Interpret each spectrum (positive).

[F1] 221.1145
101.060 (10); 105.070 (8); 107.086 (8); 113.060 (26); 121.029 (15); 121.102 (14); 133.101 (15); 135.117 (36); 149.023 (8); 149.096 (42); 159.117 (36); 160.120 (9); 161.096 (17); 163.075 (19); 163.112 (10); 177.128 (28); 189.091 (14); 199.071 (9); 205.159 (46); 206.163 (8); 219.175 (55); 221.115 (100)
Tentative composition C11H18NaO3+. This spectrum alone may not be enough to confirm it. RT = 8.8 min

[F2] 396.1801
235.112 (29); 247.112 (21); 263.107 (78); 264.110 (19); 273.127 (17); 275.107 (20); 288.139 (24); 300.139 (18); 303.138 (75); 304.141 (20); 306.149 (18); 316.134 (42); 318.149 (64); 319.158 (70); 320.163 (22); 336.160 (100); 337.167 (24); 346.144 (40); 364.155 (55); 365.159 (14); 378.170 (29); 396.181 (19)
C23H26NO5+; most likely C23H25NO5 as [M+H]+. No structure assigned. Confidence 0.79. RT = 8.8 min.
Annotated peaks: m/z 235.112 C17H15O+; m/z 247.112 C18H15O+; m/z 263.107 C18H15O2+; m/z 273.127 C20H17O+; m/z 275.107 C19H15O2+; m/z 288.139 C20H18NO+; m/z 300.139 C21H18NO+ loss of C2H8O4; m/z 303.138 C21H19O2+ loss of C2H7NO3; m/z 306.149 C20H20NO2+ loss of C3H6O3; m/z 316.134 C21H18NO2+ loss of C2H8O3; m/z 318.149 C21H20NO2+ loss of C2H6O3; m/z 319.158 C21H21NO2+•; m/z 336.160 C21H22NO3+ loss of C2H4O2; m/z 337.167 C21H23NO3+•; m/z 346.144 C22H20NO3+ loss of CH6O2; m/z 364.155 C22H22NO4+ loss of CH4O; m/z 378.170 C23H24NO4+ loss of H2O; m/z 396.181 C23H26NO5+ (precursor)

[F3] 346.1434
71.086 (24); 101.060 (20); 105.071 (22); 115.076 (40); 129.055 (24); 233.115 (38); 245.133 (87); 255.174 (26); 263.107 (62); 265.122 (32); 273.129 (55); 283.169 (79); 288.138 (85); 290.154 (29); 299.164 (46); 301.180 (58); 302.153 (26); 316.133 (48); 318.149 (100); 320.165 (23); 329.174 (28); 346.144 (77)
Tentative composition C22H20NO3+. This ion alone may not settle the call. Confidence 0.90. RT = 8.9 min.
Annotated peaks: m/z 71.086 C5H11+; m/z 101.060 C5H9O2+; m/z 105.071 C8H9+; m/z 115.076 C6H11O2+; m/z 129.055 C6H9O3+; m/z 245.133 C19H17+; m/z 263.107 C18H15O2+ loss of C4H5NO; m/z 265.122 C18H17O2+ loss of C4H3NO; m/z 273.129 C20H17O+ loss of C2H3NO2; m/z 288.138 C20H18NO+ loss of C2H2O2; m/z 290.154 C20H20NO+ loss of C2O2; m/z 302.153 C21H20NO+ loss of CO2; m/z 316.133 C21H18NO2+ loss of CH2O; m/z 318.149 C21H20NO2+ loss of CO; m/z 346.144 C22H20NO3+ (precursor)

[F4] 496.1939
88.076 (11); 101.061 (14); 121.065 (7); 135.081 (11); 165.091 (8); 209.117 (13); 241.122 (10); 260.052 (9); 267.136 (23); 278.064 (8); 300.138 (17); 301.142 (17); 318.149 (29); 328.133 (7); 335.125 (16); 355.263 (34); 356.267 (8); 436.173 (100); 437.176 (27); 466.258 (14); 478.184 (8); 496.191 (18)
Tentative composition C25H31NNaO8+. This scan alone may not settle the call. Confidence 0.79. RT = 9.0 min.
Annotated peaks: m/z 88.076 C4H10NO+; m/z 101.061 C5H9O2+; m/z 121.065 C8H9O+; m/z 135.081 C9H11O+; m/z 165.091 C10H13O2+; m/z 241.122 C14H18NaO2+; m/z 267.136 C16H20NaO2+; m/z 278.064 C11H13NNaO6+; m/z 301.142 C16H22NaO4+; m/z 318.149 C21H20NO2+; m/z 436.173 C23H27NNaO6+ loss of C2H4O2; m/z 478.184 C25H29NNaO7+ loss of H2O; m/z 496.191 C25H31NNaO8+ (precursor)

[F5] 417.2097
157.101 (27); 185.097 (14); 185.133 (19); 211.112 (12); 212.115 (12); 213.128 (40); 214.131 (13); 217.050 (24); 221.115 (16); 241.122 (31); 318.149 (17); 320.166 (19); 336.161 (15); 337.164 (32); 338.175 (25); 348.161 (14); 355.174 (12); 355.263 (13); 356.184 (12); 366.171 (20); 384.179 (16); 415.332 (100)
Likely calcium adduct ion: CaC18H37N2O4S+. Confidence 0.58. RT = 9.0 min

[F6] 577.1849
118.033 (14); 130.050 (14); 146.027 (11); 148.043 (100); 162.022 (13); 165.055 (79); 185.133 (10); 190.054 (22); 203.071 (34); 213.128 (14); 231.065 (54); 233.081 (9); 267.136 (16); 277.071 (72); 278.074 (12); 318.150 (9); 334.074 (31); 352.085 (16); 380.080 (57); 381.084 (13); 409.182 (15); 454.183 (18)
Fragments with one fitting formula: 130.050 C5H8NO3+. Tentative formulas, best first: C27H33N2O10S+ (score 0.30, explains 100%). RT = 9.0 min

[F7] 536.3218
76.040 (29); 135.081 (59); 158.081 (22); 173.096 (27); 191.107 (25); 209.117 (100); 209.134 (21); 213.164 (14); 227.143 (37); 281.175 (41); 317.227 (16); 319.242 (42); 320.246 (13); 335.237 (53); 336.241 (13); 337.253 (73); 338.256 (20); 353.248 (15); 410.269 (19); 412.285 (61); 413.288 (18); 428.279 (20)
Tentative composition C29H46NO8+. Confidence 0.51. RT = 9.0 min.
Annotated peaks: m/z 76.040 C2H6NO2+; m/z 135.081 C9H11O+; m/z 158.081 C7H12NO3+; m/z 173.096 C12H13O+; m/z 191.107 C12H15O2+; m/z 209.117 C12H17O3+; m/z 209.134 C16H17+; m/z 213.164 C16H21+; m/z 227.143 C16H19O+; m/z 281.175 C16H25O4+; m/z 337.253 C24H33O+; m/z 353.248 C24H33O2+; m/z 410.269 C26H36NO3+; m/z 412.285 C26H38NO3+; m/z 428.279 C26H38NO4+

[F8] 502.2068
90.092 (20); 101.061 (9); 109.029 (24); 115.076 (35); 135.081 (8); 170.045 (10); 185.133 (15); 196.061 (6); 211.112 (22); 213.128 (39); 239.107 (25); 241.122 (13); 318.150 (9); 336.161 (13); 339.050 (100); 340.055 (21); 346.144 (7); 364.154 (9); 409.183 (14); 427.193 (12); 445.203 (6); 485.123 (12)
C26H32NO9+; most likely C26H31NO9 as [M+H]+. No structure assigned. Confidence 0.92. RT = 9.1 min.
Annotated peaks: m/z 90.092 C4H12NO+; m/z 101.061 C5H9O2+; m/z 109.029 C6H5O2+; m/z 115.076 C6H11O2+; m/z 135.081 C9H11O+; m/z 170.045 C7H8NO4+; m/z 185.133 C14H17+; m/z 196.061 C9H10NO4+; m/z 211.112 C15H15O+; m/z 213.128 C15H17O+; m/z 239.107 C16H15O2+; m/z 241.122 C16H17O2+; m/z 318.150 C21H20NO2+; m/z 336.161 C21H22NO3+; m/z 364.154 C22H22NO4+

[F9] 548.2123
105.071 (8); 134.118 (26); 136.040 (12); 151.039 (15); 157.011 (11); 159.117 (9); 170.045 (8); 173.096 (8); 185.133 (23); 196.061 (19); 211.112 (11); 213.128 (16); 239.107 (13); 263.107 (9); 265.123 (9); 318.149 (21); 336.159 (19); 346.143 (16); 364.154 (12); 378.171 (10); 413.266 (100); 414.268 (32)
C27H34NO11+; most likely C27H33NO11 as [M+H]+. No structure assigned. Confidence 0.77. RT = 9.1 min.
Annotated peaks: m/z 105.071 C8H9+; m/z 134.118 C6H16NO2+; m/z 136.040 C7H6NO2+; m/z 151.039 C8H7O3+; m/z 159.117 C12H15+; m/z 170.045 C7H8NO4+; m/z 173.096 C12H13O+; m/z 185.133 C14H17+; m/z 196.061 C9H10NO4+; m/z 211.112 C15H15O+; m/z 213.128 C15H17O+; m/z 239.107 C16H15O2+; m/z 263.107 C18H15O2+; m/z 265.123 C18H17O2+; m/z 318.149 C21H20NO2+; m/z 336.159 C21H22NO3+; m/z 346.143 C19H22O6+•; m/z 364.154 C22H22NO4+; m/z 378.171 C23H24NO4+

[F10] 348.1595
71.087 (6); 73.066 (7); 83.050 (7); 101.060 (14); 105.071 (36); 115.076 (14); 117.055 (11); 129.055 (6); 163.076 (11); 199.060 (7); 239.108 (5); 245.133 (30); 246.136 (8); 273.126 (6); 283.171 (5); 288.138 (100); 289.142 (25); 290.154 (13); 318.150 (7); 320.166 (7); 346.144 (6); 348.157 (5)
Tentative composition C22H22NO3+. Confidence 0.77. RT = 9.1 min.
Annotated peaks: m/z 71.087 C5H11+; m/z 73.066 C4H9O+; m/z 83.050 C5H7O+; m/z 101.060 C5H9O2+; m/z 105.071 C8H9+; m/z 115.076 C6H11O2+; m/z 117.055 C5H9O3+; m/z 129.055 C6H9O3+; m/z 163.076 C10H11O2+; m/z 239.108 C16H15O2+; m/z 245.133 C19H17+; m/z 288.138 C20H18NO+ loss of C2H4O2; m/z 290.154 C20H20NO+ loss of C2H2O2; m/z 318.150 C21H20NO2+ loss of CH2O; m/z 320.166 C21H22NO2+ loss of CO; m/z 348.157 C22H22NO3+ (precursor)

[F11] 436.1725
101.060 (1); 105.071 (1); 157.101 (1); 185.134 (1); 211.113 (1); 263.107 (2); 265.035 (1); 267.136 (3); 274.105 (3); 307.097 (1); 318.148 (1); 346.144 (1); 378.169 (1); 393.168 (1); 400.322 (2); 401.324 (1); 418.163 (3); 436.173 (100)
Tentative composition C23H27NNaO6+. Confidence 0.70. RT = 9.1 min.
Annotated peaks: m/z 101.060 C5H9O2+; m/z 105.071 C8H9+; m/z 157.101 C12H13+; m/z 185.134 C14H17+; m/z 211.113 C15H15O+; m/z 263.107 C18H15O2+; m/z 265.035 C13H8NNaO4+•; m/z 267.136 C16H20NaO2+; m/z 274.105 C13H17NNaO4+; m/z 318.148 C19H21NNaO2+; m/z 393.168 C22H26NaO5+ loss of HNCO; m/z 418.163 C23H25NNaO5+ loss of H2O; m/z 436.173 C23H27NNaO6+ (precursor)

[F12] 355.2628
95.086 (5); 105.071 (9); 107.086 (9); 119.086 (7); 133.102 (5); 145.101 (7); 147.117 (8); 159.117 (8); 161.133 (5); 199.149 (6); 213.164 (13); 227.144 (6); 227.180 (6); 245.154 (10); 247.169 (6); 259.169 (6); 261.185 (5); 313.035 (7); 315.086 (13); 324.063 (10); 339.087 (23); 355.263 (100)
C24H35O2+; most likely C24H38O4 as [M+H-2H2O]+. No structure assigned. Likely class: Steroids and steroid derivatives. Confidence 0.83. RT = 9.1 min.
Ranked candidates for C24H38O4 [M+H-2H2O]+: Apocholic acid, CC(CCC(=O)O)C1CCC2=C3CCC4CC(O)CCC4(C)C3CC(O)C21C, p=14%; CC(CCC(=O)O)C1CCC2C3C(O)CC4CCC=CC4(C)C3CC(O)C12C, p=8%; not listed, p=78%
Annotated peaks: m/z 95.086 C7H11+; m/z 105.071 C8H9+; m/z 107.086 C8H11+; m/z 119.086 C9H11+; m/z 133.102 C10H13+; m/z 145.101 C11H13+; m/z 147.117 C11H15+; m/z 159.117 C12H15+; m/z 161.133 C12H17+; m/z 199.149 C15H19+; m/z 213.164 C16H21+; m/z 227.144 C16H19O+; m/z 227.180 C17H23+; m/z 245.154 C16H21O2+; m/z 247.169 C16H23O2+; m/z 259.169 C17H23O2+ loss of C7H12; m/z 261.185 C17H25O2+ loss of C7H10; m/z 355.263 C24H35O2+ (precursor)

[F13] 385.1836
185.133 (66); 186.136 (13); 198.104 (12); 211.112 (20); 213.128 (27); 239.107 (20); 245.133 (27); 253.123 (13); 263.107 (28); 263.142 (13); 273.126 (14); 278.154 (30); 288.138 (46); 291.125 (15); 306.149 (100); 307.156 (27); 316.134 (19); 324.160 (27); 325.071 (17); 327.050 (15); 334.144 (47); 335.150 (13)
C22H26NO5+; most likely C22H25NO5 as [M+H]+. No structure assigned. The selected precursor is its M+1 isotope peak. Confidence 0.80. RT = 9.1 min

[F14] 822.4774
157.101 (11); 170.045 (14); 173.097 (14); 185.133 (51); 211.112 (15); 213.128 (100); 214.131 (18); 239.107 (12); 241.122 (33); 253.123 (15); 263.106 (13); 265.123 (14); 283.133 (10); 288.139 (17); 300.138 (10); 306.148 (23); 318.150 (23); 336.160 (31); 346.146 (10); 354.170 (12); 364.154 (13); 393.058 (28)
Fragments with one fitting formula: 157.101 C12H13+. RT = 9.1 min

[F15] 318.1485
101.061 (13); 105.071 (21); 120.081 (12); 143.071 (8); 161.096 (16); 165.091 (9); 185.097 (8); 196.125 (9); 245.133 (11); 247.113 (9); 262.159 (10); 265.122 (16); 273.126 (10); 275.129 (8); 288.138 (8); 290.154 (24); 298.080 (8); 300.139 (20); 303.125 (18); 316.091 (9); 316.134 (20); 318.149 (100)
Tentative composition C21H20NO2+. Confidence 0.84. RT = 9.1 min.
Annotated peaks: m/z 101.061 C5H9O2+; m/z 105.071 C8H9+; m/z 120.081 C8H10N+; m/z 161.096 C11H13O+; m/z 165.091 C10H13O2+; m/z 185.097 C13H13O+; m/z 196.125 C15H16+•; m/z 245.133 C19H17+ loss of C2H3NO2; m/z 247.113 C18H15O+ loss of C3H5NO; m/z 262.159 C19H20N+ loss of C2O2; m/z 265.122 C18H17O2+ loss of C3H3N; m/z 288.138 C20H18NO+ loss of CH2O; m/z 290.154 C20H20NO+ loss of CO; m/z 300.139 C21H18NO+ loss of H2O; m/z 303.125 C20H17NO2+•; m/z 318.149 C21H20NO2+ (precursor)

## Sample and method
Organism: Fusarium fujikuroi
Instrument: Q Exactive
Sample: material: culture extract; treatment: unconditioned medium control; medium: low-nitrogen ICI medium (6 mM NH4NO3)
Project: Fusarium
